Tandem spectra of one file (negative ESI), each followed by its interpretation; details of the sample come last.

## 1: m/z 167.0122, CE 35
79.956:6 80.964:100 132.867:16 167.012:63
Reads as inorganic or metal-containing ion. Estimated probability 0.80. Observed at 666 s.

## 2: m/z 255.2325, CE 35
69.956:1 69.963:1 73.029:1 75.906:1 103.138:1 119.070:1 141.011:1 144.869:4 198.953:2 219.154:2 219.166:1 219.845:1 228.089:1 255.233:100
Best ion formula, uncertain: C16H31O2-. This scan alone may not settle the call. Observed at 667 s.

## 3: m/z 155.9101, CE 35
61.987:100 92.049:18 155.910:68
Reads as inorganic or metal-containing ion. Estimated probability 0.80. Observed at 669 s.

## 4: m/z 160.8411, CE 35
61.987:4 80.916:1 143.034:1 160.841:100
Reads as inorganic or metal-containing ion. Estimated probability 0.80. Observed at 671 s.

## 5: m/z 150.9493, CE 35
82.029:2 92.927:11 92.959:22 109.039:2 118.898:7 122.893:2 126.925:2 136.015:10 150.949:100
Reads as inorganic or metal-containing ion. Estimated probability 0.80. Observed at 671 s.

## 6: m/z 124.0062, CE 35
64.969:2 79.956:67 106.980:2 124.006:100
Reads as inorganic or metal-containing ion. Estimated probability 0.80. Observed at 672 s.

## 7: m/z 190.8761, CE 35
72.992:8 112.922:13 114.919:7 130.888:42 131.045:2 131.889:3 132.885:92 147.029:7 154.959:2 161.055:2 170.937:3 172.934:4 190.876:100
Reads as inorganic or metal-containing ion. Estimated probability 0.80. Observed at 674 s.

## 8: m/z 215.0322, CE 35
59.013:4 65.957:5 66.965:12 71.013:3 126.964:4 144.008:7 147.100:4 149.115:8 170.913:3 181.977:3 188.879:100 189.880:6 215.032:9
Best ion formula, uncertain: C5H12O7P-. This ion alone may not settle the call. Observed at 676 s.

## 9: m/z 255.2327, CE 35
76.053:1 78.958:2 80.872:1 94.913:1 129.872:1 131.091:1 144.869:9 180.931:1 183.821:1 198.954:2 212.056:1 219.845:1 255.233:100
Best ion formula, uncertain: C16H31O2-. Observed at 678 s.

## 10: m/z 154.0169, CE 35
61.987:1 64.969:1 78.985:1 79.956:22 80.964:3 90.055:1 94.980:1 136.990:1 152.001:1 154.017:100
Reads as inorganic or metal-containing ion. Estimated probability 0.80. Observed at 680 s.

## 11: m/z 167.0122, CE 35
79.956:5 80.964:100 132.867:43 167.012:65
Reads as inorganic or metal-containing ion. Estimated probability 0.80. Observed at 681 s.

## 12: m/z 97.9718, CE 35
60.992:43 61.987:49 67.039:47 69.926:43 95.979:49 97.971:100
Reads as inorganic or metal-containing ion. Estimated probability 0.65. Observed at 682 s.

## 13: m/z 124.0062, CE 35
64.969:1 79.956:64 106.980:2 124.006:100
Reads as inorganic or metal-containing ion. Estimated probability 0.80. Observed at 683 s.

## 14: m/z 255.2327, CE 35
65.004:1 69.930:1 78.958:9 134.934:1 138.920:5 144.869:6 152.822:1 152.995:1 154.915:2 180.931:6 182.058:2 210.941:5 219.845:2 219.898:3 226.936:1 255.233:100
Best ion formula, uncertain: C16H31O2-. Observed at 689 s.

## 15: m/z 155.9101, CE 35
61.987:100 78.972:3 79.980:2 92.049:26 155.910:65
Reads as inorganic or metal-containing ion. Estimated probability 0.80. Observed at 691 s.

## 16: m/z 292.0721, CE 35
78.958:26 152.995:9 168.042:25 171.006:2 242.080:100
Tentative formulas, best first: C8H20ClNO6P-, score 0.13. Observed at 694 s.

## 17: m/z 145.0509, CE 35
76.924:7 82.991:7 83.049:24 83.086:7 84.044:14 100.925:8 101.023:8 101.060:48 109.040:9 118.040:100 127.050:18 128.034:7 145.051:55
Neutral losses: HCN to 118.040. The spectrum may be mixed. Observed at 695 s.

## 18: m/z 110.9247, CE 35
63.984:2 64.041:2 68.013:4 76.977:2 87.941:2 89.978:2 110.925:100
Reads as inorganic or metal-containing ion. Estimated probability 0.65. Observed at 696 s.

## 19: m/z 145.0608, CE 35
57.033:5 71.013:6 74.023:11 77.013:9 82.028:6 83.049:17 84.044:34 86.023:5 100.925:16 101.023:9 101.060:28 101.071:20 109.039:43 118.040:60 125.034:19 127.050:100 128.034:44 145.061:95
Neutral losses: NH3 to 128.034, H2O to 127.050, 2 H2O to 109.039, CO2 to 101.071. Observed at 702 s.

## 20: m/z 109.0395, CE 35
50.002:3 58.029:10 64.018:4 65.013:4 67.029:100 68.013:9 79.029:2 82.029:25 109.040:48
Neutral losses: HCN to 82.029, C2H2O to 67.029. Observed at 703 s.

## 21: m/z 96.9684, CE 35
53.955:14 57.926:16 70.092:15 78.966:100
Reads as inorganic or metal-containing ion. Estimated probability 0.65. Observed at 706 s.

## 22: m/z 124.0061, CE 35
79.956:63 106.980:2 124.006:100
Reads as inorganic or metal-containing ion. This scan alone may not settle the call. Estimated probability 0.71. Observed at 706 s.

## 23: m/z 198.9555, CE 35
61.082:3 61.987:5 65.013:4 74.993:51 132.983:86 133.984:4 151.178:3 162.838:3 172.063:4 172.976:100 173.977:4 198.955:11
Reads as inorganic or metal-containing ion. Estimated probability 0.80. Observed at 707 s.

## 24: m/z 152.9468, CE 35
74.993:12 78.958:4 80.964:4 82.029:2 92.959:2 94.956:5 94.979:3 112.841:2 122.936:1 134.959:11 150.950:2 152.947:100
Reads as inorganic or metal-containing ion. Estimated probability 0.80. Observed at 709 s.

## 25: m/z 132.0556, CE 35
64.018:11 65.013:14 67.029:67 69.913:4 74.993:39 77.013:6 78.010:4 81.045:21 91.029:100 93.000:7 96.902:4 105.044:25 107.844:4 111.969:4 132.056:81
Best ion formula, uncertain: C7H6N3-. This spectrum alone may not be enough to confirm it. Observed at 710 s.

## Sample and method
Mass spectrometer: Q Exactive
Study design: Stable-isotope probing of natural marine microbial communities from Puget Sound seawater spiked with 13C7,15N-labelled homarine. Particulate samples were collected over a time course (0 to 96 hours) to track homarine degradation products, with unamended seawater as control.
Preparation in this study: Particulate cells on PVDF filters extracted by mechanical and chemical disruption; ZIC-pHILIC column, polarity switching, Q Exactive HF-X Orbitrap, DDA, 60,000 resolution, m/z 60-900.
Material: marine particulate matter on filter
Method: HILIC negative mode DDA
Setting: Puget Sound seawater, 8 m depth, summer
Latitude and longitude as deposited: 48.15 N, 123.01 W
Treatment: 13C7,15N-labelled homarine
Time: 96 hours
Dose: 90 nM
Title: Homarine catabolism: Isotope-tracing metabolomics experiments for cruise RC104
